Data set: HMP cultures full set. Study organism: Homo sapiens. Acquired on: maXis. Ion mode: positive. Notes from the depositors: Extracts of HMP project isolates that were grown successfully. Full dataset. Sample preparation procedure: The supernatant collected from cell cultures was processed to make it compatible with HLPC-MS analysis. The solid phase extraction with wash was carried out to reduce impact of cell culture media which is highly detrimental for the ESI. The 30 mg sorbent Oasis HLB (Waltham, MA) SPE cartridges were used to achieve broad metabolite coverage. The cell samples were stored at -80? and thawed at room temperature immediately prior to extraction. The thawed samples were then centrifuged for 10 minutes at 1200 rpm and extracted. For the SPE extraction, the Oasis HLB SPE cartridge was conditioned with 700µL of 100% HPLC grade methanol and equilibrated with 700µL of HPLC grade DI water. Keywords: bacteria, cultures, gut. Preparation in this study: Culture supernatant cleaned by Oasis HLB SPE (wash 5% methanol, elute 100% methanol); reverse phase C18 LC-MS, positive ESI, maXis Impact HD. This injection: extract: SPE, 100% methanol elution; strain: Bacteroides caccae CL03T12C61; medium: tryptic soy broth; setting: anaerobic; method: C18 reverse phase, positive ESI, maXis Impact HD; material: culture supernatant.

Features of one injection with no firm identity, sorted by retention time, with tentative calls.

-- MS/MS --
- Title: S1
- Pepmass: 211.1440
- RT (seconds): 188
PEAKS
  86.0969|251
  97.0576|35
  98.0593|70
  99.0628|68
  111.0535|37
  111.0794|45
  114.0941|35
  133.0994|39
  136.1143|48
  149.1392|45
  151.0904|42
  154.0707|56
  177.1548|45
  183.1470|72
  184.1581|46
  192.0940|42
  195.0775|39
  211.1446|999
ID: Ion C11H19N2O2+, likely [M+H]+ of C11H18N2O2; structure open.

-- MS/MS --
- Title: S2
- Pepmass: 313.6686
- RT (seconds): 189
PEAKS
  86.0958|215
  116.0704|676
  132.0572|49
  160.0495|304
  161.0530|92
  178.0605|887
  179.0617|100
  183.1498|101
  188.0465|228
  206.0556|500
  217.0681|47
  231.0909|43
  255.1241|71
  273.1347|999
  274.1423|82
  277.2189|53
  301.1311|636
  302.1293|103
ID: Low-mass fragments fit 86.0958 C5H12N+. Often a marker: 86.0958 (leucine or isoleucine immonium); isomers are possible.

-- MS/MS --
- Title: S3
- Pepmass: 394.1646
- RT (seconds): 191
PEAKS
  91.0535|157 (C7H7+)
  103.0393|331 (C4H7O3+)
  155.0720|346 (C11H9N+•)
  156.0807|277 (C11H10N+)
  167.0724|311 (C12H9N+•)
  168.0805|435 (C12H10N+)
  180.0783|263 (C10H12O3+•)
  292.1313|253
  304.1339|960 (C20H18NO2+ (loss of C3H6O3))
  305.1352|167
  316.1321|559 (C21H18NO2+ (loss of C2H6O3))
  330.1450|216 (C19H22O5+•)
  334.1443|999 (C21H20NO3+ (loss of C2H4O2))
  335.1510|161 (C21H21NO3+•)
  348.1584|262 (C22H22NO3+ (loss of CH2O2))
  358.1464|151 (C23H20NO3+ (loss of 2 H2O))
  376.1512|137
  394.1648|698 (C23H24NO5+ precursor)
ID: Ion formula probably C23H24NO5+. Estimated probability 0.68.

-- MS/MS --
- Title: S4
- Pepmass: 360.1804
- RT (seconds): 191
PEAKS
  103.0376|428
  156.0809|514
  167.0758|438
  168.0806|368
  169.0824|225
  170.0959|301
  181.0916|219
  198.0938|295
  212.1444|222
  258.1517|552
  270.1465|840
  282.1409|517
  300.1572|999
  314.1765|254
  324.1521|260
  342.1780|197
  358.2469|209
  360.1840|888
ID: Losses from the precursor: CH2O2 to 314.1765. Low-mass fragments fit 156.0809 C11H10N+.

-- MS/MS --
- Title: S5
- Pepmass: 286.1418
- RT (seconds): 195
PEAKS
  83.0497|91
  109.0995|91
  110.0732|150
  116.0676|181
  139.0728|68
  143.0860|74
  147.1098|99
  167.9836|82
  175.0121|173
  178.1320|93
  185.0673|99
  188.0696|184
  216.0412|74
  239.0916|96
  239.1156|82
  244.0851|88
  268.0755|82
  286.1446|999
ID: Low-mass fragments fit 143.0860 C11H11+, 83.0497 C5H7O+.

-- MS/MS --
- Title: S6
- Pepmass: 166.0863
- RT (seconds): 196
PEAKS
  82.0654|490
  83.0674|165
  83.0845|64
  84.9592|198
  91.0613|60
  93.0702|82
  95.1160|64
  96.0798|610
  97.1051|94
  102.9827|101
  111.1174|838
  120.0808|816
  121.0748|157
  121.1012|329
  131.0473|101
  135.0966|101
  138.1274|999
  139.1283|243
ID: Ion C9H12NO2+, likely [M+H]+ of C9H11NO2; structure open. Much of the strong signal is not assigned to this ion.

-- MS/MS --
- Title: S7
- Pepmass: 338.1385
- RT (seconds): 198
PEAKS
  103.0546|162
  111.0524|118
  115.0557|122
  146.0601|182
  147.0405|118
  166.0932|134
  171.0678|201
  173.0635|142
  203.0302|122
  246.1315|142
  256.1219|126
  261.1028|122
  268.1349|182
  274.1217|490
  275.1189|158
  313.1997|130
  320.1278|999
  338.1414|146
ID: Ion formula probably C20H20NO4+.

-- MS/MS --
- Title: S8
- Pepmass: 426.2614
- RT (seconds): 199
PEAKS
  86.0972|196 (C5H12N+)
  123.0585|28
  144.0915|27
  148.0639|29
  152.1080|28
  165.0546|25
  184.1399|62
  188.1399|31
  195.0825|28
  215.1392|999 (C10H19N2O3+)
  216.1438|94
  224.1080|28
  235.1100|36
  309.1834|156 (C19H23N3O+•)
  320.1510|29
  374.6612|31
  401.1599|27
  424.2241|60
ID: Ion C21H36N3O6+, likely [M+H]+ of C21H35N3O6; structure open. Estimated probability 0.71.

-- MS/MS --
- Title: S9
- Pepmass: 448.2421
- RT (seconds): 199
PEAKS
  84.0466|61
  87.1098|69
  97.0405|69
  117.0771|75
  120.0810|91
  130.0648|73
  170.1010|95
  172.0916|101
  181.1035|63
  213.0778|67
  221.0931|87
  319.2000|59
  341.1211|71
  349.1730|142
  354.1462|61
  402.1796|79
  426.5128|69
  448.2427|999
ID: Ion formula probably C21H35N3NaO6+. This ion alone may not settle the call.

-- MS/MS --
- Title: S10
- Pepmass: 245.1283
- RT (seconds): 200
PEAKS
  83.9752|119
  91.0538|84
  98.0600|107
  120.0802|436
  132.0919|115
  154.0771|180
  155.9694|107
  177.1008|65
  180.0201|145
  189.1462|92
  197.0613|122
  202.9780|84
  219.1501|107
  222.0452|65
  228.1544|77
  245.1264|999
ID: Tentatively cyclo(L-Phe-D-Pro), O=C1NC(Cc2ccccc2)C(=O)N2CCCC12 or a related isomer (C14H16N2O2, [M+H]+).

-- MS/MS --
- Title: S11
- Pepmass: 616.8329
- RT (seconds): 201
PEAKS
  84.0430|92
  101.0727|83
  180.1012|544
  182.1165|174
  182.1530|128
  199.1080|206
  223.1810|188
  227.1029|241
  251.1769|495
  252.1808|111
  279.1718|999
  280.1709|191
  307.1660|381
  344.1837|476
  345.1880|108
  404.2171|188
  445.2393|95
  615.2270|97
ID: Unassigned.

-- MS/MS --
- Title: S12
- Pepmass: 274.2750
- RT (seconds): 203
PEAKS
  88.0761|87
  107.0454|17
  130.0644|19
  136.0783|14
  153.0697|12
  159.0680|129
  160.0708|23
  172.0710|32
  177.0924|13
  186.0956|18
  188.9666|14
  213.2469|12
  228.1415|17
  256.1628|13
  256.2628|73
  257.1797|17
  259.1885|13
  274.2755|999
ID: Ion formula probably C16H36NO2+.

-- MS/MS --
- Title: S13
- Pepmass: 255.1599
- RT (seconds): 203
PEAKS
  85.0620|117
  107.0811|178
  109.0992|140
  111.0807|169 (C7H11O+)
  125.0952|189 (C8H13O+)
  135.1117|73
  149.1310|358
  151.1179|131
  151.1485|111 (C11H19+)
  155.0752|82
  158.0963|93
  160.1179|73
  167.1426|213 (C11H19O+ (loss of C3H4O3))
  195.1370|999 (C12H19O2+ (loss of C2H4O2))
  196.1487|198
  227.0844|82
  251.1333|87
  255.1614|157 (C14H23O4+ precursor)
ID: Ion formula probably C14H23O4+. Estimated probability 0.61.

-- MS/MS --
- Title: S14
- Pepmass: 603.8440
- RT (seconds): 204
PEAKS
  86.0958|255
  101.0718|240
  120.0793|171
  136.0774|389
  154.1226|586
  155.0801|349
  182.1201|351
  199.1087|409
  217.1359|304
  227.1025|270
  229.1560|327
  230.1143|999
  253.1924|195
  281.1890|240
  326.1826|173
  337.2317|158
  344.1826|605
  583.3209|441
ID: Low-mass fragments fit 101.0718 C4H9N2O+, 86.0958 C5H12N+. Often a marker: 86.0958 (leucine or isoleucine immonium); isomers are possible.

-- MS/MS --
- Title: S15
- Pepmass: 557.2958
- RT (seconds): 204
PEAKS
  86.0966|100 (C5H12N+)
  167.1131|107 (C4H15N4O3+)
  170.1163|59
  200.1317|67
  211.0931|58 (C6H15N2O6+)
  229.1615|56
  263.1414|289
  264.1440|72
  295.1671|564
  296.1692|224
  326.2150|54
  360.1919|999 (C19H26N3O4+)
  361.1898|193
  365.2190|84 (C18H29N4O4+)
  392.2402|52
  539.2842|54 (C29H39N4O6+ (loss of H2O))
  555.7657|105
  557.2962|74 (C29H41N4O7+ precursor)
ID: Ion C29H41N4O7+, likely [M+H]+ of C29H40N4O7; structure open. Estimated probability 0.76.

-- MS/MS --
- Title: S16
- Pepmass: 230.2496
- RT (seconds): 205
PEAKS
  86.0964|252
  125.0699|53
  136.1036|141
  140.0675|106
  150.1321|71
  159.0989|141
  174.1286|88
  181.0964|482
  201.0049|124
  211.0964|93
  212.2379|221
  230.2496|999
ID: Ion formula probably C14H32NO+. A better scan would help confirm this.

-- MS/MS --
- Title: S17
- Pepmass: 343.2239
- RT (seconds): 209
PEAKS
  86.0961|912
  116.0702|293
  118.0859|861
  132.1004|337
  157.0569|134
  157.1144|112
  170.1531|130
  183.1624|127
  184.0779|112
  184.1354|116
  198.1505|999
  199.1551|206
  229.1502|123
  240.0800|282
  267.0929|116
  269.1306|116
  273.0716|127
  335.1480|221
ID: Ion formula probably C17H31N2O5+. A better scan would help confirm this.

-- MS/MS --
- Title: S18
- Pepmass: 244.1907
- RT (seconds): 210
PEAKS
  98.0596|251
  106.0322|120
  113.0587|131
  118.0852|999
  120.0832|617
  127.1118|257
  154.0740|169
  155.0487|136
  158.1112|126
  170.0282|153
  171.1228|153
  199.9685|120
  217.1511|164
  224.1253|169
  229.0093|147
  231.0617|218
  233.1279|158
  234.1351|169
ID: Ion C13H26NO3+, likely [M+H]+ of C13H25NO3; structure open. Much of the strong signal is not assigned to this ion.

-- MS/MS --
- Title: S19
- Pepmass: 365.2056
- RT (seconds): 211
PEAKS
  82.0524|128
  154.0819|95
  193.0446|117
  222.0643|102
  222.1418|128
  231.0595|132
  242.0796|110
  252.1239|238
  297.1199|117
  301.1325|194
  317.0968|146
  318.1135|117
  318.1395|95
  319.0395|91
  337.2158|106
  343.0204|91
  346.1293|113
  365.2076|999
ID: Ion formula probably C17H30N2NaO5+. This ion alone may not settle the call.

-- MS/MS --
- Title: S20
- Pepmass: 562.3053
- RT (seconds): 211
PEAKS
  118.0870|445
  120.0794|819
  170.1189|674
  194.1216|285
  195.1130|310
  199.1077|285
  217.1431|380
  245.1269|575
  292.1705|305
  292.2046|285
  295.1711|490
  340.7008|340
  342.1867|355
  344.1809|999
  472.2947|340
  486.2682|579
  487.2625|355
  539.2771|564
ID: Low-mass fragments fit 118.0870 C5H12NO2+.

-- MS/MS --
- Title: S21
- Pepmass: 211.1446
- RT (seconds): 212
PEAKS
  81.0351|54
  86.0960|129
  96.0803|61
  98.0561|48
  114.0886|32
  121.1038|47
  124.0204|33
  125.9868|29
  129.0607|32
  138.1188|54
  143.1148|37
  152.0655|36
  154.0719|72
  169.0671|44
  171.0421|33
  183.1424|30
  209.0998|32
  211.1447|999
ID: Ion C11H19N2O2+, likely [M+H]+ of C11H18N2O2; structure open.

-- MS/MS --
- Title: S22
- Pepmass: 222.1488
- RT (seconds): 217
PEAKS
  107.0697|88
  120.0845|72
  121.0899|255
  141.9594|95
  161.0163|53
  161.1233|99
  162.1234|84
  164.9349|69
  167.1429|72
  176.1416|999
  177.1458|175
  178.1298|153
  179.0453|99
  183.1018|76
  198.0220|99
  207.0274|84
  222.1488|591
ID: Composition C13H20NO2+; not identified further. A better scan would help confirm this.

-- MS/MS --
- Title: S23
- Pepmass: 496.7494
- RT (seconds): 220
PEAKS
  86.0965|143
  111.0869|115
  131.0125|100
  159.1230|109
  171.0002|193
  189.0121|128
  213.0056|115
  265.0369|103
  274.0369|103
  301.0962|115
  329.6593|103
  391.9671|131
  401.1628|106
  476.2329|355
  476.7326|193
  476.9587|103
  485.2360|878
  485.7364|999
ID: Low-mass fragments fit 159.1230 C6H15N4O+, 86.0965 C5H12N+.

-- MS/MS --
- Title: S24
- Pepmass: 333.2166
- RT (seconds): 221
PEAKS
  117.0662|78 (C4H9N2O2+)
  118.0722|48
  121.0656|39
  174.1275|299 (C12H16N+)
  175.1273|66
  180.0962|42
  183.0073|37
  188.1327|54
  192.1347|39
  220.1335|999 (C13H18NO2+)
  221.1367|152
  222.1416|75
  234.1349|43
  261.1400|99
  287.1323|61
  289.1893|37
  331.1374|43
  333.2127|116
ID: Ion formula probably C19H29N2O3+. Estimated probability 0.60.

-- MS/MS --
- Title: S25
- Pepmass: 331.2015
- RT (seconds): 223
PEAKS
  82.0247|68
  118.0686|78
  124.0151|71
  130.0634|110
  132.0792|120
  142.0621|54
  144.0895|106
  146.0611|404 (C9H8NO+)
  159.0925|472 (C10H11N2+ tryptophan immonium)
  188.0695|999 (C11H10NO2+ from *C(Cc1c[nH]c2ccccc12)C(=O)O)
  189.0685|82
  203.1129|54
  205.0993|792
  206.0914|132
  230.0469|61
  249.1584|61 (C14H21N2O2+ (loss of C5H6O))
  285.1097|56
  286.2034|66
ID: [M+H]+ of C19H26N2O3, probably Trp-C8:0, CCCCCCCC(=O)NC(Cc1c[nH]c2ccccc12)C(=O)O. Estimated probability 0.83.
Possible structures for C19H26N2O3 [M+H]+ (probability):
- Trp-C8:0, CCCCCCCC(=O)NC(Cc1c[nH]c2ccccc12)C(=O)O, p=0.83
- not listed, p=0.17
